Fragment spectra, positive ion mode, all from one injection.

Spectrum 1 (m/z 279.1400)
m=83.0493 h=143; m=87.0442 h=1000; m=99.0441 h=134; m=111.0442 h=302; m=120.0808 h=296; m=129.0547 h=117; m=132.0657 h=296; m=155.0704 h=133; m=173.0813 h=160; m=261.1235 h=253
Low-mass fragments fit 111.0442 C6H7O2+, 99.0441 C5H7O2+, 87.0442 C4H7O2+, 83.0493 C5H7O+. Formula: undetermined. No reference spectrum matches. Retention time: 2.3 min.

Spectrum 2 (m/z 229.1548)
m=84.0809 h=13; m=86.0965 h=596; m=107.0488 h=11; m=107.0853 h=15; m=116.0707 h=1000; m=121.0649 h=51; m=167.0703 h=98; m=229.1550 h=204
Tentatively H-Ile-Pro-OH, CCC(C)C(N)C(=O)N1CCCC1C(=O)O or a related isomer (C11H20N2O3, [M+H]+). Retention time: 2.3 min.
Peak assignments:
  m/z 86.0965 C5H12N+
  m/z 116.0707 C5H10NO2+
  m/z 121.0649 C8H9O+
  m/z 229.1550 C11H21N2O3+ (precursor)
Candidates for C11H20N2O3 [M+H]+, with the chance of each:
  H-Ile-Pro-OH, CCC(C)C(N)C(=O)N1CCCC1C(=O)O 0.18
  Leucylproline, CC(C)CC(N)C(=O)N1CCCC1C(=O)O 0.14
  none of these 0.68

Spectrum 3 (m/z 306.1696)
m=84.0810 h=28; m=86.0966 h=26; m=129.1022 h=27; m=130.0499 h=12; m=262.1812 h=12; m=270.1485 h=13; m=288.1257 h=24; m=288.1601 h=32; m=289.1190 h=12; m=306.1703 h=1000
Best ion formula, uncertain: C17H24NO4+. Retention time: 2.4 min.
Peak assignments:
  m/z 84.0810 C5H10N+
  m/z 86.0966 C5H12N+
  m/z 130.0499 C5H8NO3+
  m/z 262.1812 C16H24NO2+ loss of CO2
  m/z 270.1485 C17H20NO2+ loss of 2 H2O
  m/z 288.1601 C17H22NO3+ loss of H2O
  m/z 306.1703 C17H24NO4+ (precursor)

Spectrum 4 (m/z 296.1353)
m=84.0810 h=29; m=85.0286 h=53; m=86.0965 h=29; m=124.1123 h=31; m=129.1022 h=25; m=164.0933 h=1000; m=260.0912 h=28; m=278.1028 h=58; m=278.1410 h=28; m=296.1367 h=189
Tentatively n6-ethyladenosine, CCNc1ncnc2c1ncn2C1OC(CO)C(O)C1O or a related isomer (C12H17N5O4, [M+H]+). Class: Purine nucleosides. Retention time: 2.5 min.
Peak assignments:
  m/z 85.0286 C4H5O2+
  m/z 164.0933 C7H10N5+
  m/z 296.1367 C12H18N5O4+ (precursor)
Candidates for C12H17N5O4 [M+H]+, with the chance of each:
  N6,N6-Dimethyladenosine, CN(C)c1ncnc2c1ncn2C1OC(CO)C(O)C1O 0.11
  n6-ethyladenosine, CCNc1ncnc2c1ncn2C1OC(CO)C(O)C1O 0.07
  none of these 0.82

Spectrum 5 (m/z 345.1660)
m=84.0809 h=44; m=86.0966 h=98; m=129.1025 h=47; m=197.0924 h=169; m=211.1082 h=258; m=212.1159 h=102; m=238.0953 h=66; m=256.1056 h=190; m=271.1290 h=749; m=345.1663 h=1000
C15H25N2O7+; most likely C15H24N2O7 as [M+H]+. No structure assigned. Class: Carboxylic acids and derivatives. Retention time: 2.1 min.
Peak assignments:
  m/z 84.0809 C5H10N+
  m/z 86.0966 C5H12N+
  m/z 129.1025 C6H13N2O+
  m/z 197.0924 C9H13N2O3+
  m/z 211.1082 C10H15N2O3+
  m/z 212.1159 C10H16N2O3+•
  m/z 256.1056 C11H16N2O5+•
  m/z 271.1290 C12H19N2O5+ loss of C3H6O2
  m/z 345.1663 C15H25N2O7+ (precursor)

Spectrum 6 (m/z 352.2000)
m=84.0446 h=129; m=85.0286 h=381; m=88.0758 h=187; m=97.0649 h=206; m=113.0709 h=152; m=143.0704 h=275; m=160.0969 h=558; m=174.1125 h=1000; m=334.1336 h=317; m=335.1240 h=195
Low-mass fragments fit 174.1125 C8H16NO3+, 160.0969 C7H14NO3+, 143.0704 C7H11O3+, 113.0709 C5H9N2O+, 97.0649 C6H9O+, 88.0758 C4H10NO+, 85.0286 C4H5O2+, 84.0446 C4H6NO+. Formula: undetermined. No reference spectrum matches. Retention time: 2.4 min.

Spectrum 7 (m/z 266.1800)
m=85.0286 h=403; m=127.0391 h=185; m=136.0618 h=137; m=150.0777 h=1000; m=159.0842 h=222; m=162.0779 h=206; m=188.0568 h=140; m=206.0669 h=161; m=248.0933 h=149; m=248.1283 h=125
Formula: undetermined. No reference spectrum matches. Retention time: 2.2 min.

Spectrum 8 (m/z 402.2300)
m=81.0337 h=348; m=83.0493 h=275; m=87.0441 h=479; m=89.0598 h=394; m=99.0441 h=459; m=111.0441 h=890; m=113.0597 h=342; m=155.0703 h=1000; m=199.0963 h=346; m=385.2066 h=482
Low-mass fragments fit 155.0703 C8H11O3+, 113.0597 C6H9O2+, 111.0441 C6H7O2+, 99.0441 C5H7O2+, 89.0598 C4H9O2+, 87.0441 C4H7O2+, 83.0493 C5H7O+, 81.0337 C5H5O+. Possible markers: 89.0598 (polyethylene glycol unit). Formula: undetermined. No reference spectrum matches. Retention time: 2.5 min.

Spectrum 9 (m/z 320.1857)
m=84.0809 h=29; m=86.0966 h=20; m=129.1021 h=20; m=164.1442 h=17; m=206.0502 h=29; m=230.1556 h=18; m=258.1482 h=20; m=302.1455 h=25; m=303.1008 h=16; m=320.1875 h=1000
Best ion formula, uncertain: C18H26NO4+. This scan alone may not settle the call. Retention time: 2.3 min.

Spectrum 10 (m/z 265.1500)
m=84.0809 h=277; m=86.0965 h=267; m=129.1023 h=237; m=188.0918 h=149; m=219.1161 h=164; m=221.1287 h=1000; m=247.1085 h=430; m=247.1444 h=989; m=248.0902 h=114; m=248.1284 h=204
Low-mass fragments fit 129.1023 C6H13N2O+, 86.0965 C5H12N+, 84.0809 C5H10N+. Possible markers: 86.0965 (leucine or isoleucine immonium), 84.0809 (lysine or pipecolate immonium). Formula: undetermined. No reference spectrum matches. Retention time: 2.6 min.

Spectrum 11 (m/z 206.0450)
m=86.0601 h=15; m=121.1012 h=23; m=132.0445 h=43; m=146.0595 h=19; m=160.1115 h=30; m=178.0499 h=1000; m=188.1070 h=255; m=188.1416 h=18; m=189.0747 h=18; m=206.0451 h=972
Tentatively xanthurenic acid, O=C(O)c1cc(O)c2cccc(O)c2n1 (C10H7NO4, [M+H]+). Retention time: 2.7 min.
Peak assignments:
  m/z 132.0445 C8H6NO+ loss of C2H2O3
  m/z 178.0499 C9H8NO3+ loss of CO
  m/z 206.0451 C10H8NO4+ (precursor)
Candidates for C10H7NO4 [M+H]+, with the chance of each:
  xanthurenic acid, O=C(O)c1cc(O)c2cccc(O)c2n1 0.57
  6-hydroxykynurenic acid, O=C(O)c1cc(=O)c2cc(O)ccc2[nH]1 0.05
  none of these 0.38

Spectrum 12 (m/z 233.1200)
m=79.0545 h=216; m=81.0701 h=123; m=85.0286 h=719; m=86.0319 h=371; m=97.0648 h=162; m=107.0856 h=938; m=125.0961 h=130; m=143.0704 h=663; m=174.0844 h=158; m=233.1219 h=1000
Low-mass fragments fit 143.0704 C7H11O3+, 125.0961 C8H13O+, 97.0648 C6H9O+, 85.0286 C4H5O2+, 81.0701 C6H9+. Tentative formulas, best first: C11H21O3S+ (score 0.28, explains 81%). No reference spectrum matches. Retention time: 2.1 min.

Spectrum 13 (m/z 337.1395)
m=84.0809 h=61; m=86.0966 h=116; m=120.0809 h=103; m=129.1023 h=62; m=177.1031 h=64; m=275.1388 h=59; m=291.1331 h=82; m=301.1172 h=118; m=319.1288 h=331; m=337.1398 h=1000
C16H21N2O6+; most likely C16H20N2O6 as [M+H]+. No structure assigned. Retention time: 2.4 min.
Peak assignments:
  m/z 84.0809 C5H10N+
  m/z 86.0966 C5H12N+
  m/z 120.0809 C8H10N+
  m/z 129.1023 C6H13N2O+
  m/z 177.1031 C10H13N2O+
  m/z 275.1388 C15H19N2O3+ loss of CH2O3
  m/z 291.1331 C15H19N2O4+ loss of CH2O2
  m/z 319.1288 C16H19N2O5+ loss of H2O
  m/z 337.1398 C16H21N2O6+ (precursor)

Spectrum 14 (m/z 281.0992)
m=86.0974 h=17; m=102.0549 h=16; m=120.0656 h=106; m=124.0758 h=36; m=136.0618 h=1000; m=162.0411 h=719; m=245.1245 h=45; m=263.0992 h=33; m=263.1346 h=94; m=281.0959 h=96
Tentatively 3-hydroxy-2-(7H-purin-6-ylcarbamoylamino)butanoic acid, CC(O)C(NC(=O)Nc1ncnc2nc[nH]c12)C(=O)O (C10H12N6O4, [M+H]+). Retention time: 2.4 min.
Peak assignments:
  m/z 120.0656 C4H10NO3+
  m/z 136.0618 C5H6N5+
  m/z 162.0411 C6H4N5O+
Candidates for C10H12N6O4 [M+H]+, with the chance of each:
  3-hydroxy-2-(7H-purin-6-ylcarbamoylamino)butanoic acid, CC(O)C(NC(=O)Nc1ncnc2nc[nH]c12)C(=O)O 0.66
  none of these 0.34

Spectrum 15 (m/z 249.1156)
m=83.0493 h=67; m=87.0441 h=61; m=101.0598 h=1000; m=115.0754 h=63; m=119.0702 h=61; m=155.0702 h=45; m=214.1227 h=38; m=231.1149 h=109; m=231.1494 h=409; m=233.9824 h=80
Low-mass fragments fit 119.0702 C5H11O3+, 115.0754 C6H11O2+, 101.0598 C5H9O2+, 87.0441 C4H7O2+, 83.0493 C5H7O+. Formula: undetermined. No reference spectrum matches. Retention time: 2.5 min.

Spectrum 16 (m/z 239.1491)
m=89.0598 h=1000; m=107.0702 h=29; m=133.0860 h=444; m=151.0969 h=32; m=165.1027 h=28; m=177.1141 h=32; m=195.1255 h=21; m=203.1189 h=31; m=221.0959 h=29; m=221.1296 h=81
Likely pentaethylene glycol, OCCOCCOCCOCCOCCO (C10H22O6, [M+H]+). Class: Organooxygen compounds. Retention time: 2.2 min.
Peak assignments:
  m/z 89.0598 C4H9O2+ (piece *CCOCCO)
  m/z 133.0860 C6H13O3+ (piece *CCOCCOCCO)
Candidates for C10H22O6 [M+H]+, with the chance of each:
  pentaethylene glycol, OCCOCCOCCOCCOCCO 0.83
  none of these 0.17

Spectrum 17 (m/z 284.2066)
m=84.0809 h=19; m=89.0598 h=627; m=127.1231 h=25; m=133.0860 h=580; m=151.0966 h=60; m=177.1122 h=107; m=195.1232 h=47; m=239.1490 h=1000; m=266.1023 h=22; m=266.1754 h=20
Tentatively 3,6,9,12,15-Pentaoxaheptadecan-1-ol, CCOCCOCCOCCOCCOCCO (C12H26O6, [M+NH4]+). Retention time: 2.3 min.
Peak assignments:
  m/z 89.0598 C4H9O2+
  m/z 133.0860 C6H13O3+
  m/z 151.0966 C6H15O4+
  m/z 195.1232 C8H19O5+ loss of C4H11NO
  m/z 239.1490 C10H23O6+ loss of C2H7N
Candidates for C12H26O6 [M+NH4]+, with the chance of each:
  3,6,9,12,15-Pentaoxaheptadecan-1-ol, CCOCCOCCOCCOCCOCCO 0.54
  none of these 0.46

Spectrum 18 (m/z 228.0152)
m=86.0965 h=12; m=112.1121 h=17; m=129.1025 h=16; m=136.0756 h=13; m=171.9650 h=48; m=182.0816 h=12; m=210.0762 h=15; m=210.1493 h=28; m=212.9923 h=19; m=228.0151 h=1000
Formula: undetermined. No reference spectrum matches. Retention time: 2.2 min.

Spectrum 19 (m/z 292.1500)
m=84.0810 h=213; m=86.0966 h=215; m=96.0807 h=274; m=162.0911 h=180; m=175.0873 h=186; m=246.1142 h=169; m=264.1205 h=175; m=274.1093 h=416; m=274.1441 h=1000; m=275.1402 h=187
Reads as calcium adduct ion (CaC11H28N2O2S+). Retention time: 2.2 min.

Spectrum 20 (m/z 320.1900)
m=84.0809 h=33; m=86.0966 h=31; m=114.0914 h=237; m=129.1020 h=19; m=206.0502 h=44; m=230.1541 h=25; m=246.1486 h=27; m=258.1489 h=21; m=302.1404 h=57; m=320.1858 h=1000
Low-mass fragments fit 114.0914 C6H12NO+, 86.0966 C5H12N+, 84.0809 C5H10N+. Formula: undetermined. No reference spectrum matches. Retention time: 2.6 min.

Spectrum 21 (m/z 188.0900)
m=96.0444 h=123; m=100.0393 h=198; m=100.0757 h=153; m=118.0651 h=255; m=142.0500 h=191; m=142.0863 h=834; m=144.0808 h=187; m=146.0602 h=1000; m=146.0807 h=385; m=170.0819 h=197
C8H14NO4+; most likely C8H13NO4 as [M+H]+. No structure assigned. Retention time: 2.6 min.
Peak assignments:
  m/z 96.0444 C5H6NO+ loss of C3H8O3
  m/z 100.0393 C4H6NO2+ loss of C4H8O2
  m/z 100.0757 C5H10NO+ loss of C3H4O3
  m/z 142.0500 C6H8NO3+ loss of C2H6O
  m/z 142.0863 C7H12NO2+ loss of CH2O2
  m/z 146.0807 C6H12NO3+ loss of C2H2O
  m/z 170.0819 C8H12NO3+ loss of H2O

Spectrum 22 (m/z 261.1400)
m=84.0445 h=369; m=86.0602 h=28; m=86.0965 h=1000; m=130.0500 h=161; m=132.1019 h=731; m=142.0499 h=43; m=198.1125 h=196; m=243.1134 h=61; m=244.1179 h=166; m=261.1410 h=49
Low-mass fragments fit 86.0965 C5H12N+, 84.0445 C4H6NO+. Possible markers: 86.0965 (leucine or isoleucine immonium), 84.0445 (glutamate or glutamine fragment). Formula: undetermined. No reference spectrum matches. Retention time: 2.6 min.

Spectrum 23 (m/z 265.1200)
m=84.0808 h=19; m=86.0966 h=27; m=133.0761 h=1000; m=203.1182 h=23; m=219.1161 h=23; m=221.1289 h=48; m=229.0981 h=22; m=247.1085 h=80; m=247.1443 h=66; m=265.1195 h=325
Low-mass fragments fit 133.0761 C8H9N2+. Tentative formulas, best first: C14H13N6+ (score 0.10, explains 40%). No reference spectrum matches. Retention time: 2.4 min.

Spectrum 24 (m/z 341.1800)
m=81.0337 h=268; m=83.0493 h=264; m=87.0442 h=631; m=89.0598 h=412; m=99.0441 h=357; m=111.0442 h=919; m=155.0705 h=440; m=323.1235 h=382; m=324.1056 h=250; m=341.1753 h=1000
Low-mass fragments fit 155.0705 C8H11O3+, 111.0442 C6H7O2+, 99.0441 C5H7O2+, 89.0598 C4H9O2+, 87.0442 C4H7O2+, 83.0493 C5H7O+, 81.0337 C5H5O+. Possible markers: 89.0598 (polyethylene glycol unit). Formula: undetermined. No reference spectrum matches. Retention time: 2.2 min.

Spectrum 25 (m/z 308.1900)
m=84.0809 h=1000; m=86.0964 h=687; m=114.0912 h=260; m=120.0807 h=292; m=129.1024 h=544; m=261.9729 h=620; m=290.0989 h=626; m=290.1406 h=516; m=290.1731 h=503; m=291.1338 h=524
Low-mass fragments fit 120.0807 C8H10N+, 114.0912 C6H12NO+, 86.0964 C5H12N+, 84.0809 C5H10N+. Possible markers: 120.0807 (phenylalanine immonium), 86.0964 (leucine or isoleucine immonium), 84.0809 (lysine or pipecolate immonium). Formula: undetermined. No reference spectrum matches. Retention time: 2.6 min.

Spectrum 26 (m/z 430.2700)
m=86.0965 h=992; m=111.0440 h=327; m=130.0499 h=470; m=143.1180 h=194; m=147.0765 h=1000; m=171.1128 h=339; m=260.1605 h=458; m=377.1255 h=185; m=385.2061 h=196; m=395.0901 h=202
Best ion formula, uncertain: C24H36N3O4+. Retention time: 2.6 min.
Peak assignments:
  m/z 86.0965 C5H12N+
  m/z 111.0440 C6H7O2+
  m/z 130.0499 C5H8NO3+
  m/z 143.1180 C7H15N2O+
  m/z 147.0765 C5H11N2O3+
  m/z 171.1128 C8H15N2O2+
  m/z 260.1605 C11H22N3O4+

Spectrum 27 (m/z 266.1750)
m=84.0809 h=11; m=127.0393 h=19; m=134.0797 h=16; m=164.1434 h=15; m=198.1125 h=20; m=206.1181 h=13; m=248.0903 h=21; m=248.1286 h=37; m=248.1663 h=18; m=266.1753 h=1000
Best ion formula, uncertain: C15H24NO3+. This scan alone may not settle the call. Retention time: 2.2 min.

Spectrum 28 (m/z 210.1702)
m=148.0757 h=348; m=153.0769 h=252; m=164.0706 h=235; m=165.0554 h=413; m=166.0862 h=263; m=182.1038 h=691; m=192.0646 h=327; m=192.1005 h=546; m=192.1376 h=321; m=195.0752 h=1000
Formula: undetermined. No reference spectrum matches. Retention time: 2.1 min.

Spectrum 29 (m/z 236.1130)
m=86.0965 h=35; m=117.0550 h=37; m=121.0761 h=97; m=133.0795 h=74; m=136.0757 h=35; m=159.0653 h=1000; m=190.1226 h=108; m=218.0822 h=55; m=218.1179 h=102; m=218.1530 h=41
Likely triacetin, CC(=O)OCC(COC(C)=O)OC(C)=O (C9H14O6, [M+NH4]+). Retention time: 2.5 min.
Peak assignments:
  m/z 159.0653 C7H11O4+ loss of C2H7NO2
Candidates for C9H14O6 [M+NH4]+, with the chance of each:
  triacetin, CC(=O)OCC(COC(C)=O)OC(C)=O 0.79
  1,1-diacetyloxypropan-2-yl acetate, CC(=O)OC(C)C(OC(C)=O)OC(C)=O 0.04
  none of these 0.17

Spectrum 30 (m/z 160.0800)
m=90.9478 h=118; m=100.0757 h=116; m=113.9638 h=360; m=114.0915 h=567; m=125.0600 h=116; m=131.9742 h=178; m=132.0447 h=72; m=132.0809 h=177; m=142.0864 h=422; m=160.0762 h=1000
Low-mass fragments fit 114.0915 C6H12NO+, 100.0757 C5H10NO+. Formula: undetermined. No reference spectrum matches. Retention time: 2.1 min.

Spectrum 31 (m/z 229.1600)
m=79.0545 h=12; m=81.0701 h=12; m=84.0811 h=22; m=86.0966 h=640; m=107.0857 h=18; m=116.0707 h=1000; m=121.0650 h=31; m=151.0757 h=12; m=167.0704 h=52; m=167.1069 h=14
Formula: undetermined. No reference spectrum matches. Retention time: 2.2 min.

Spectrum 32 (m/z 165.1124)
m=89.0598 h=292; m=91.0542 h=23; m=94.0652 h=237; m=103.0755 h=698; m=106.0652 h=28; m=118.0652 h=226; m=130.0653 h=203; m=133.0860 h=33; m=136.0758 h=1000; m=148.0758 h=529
Ion formula C7H17O4+; adduct and structure open. Much of the strong signal is not assigned to this ion. Retention time: 2.0 min.

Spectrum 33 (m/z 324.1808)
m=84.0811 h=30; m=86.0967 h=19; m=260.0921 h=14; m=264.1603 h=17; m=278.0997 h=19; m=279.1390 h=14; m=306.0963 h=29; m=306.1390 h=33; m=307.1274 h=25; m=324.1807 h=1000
Best ion formula, uncertain: C17H26NO5+. This ion alone may not settle the call. Retention time: 2.3 min.

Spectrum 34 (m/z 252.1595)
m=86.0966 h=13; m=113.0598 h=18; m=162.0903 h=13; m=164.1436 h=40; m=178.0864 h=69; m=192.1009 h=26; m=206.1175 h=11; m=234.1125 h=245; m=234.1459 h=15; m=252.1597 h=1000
Best ion formula, uncertain: C14H22NO3+. Retention time: 2.1 min.

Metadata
Source given for the study: environmental samples
Acquired on: Q Exactive
Study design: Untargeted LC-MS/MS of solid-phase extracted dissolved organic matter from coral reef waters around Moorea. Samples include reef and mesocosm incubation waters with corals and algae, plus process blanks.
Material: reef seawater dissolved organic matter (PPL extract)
Extract: solid-phase extraction (PPL)
Setting: coral reef, Moorea
Dataset: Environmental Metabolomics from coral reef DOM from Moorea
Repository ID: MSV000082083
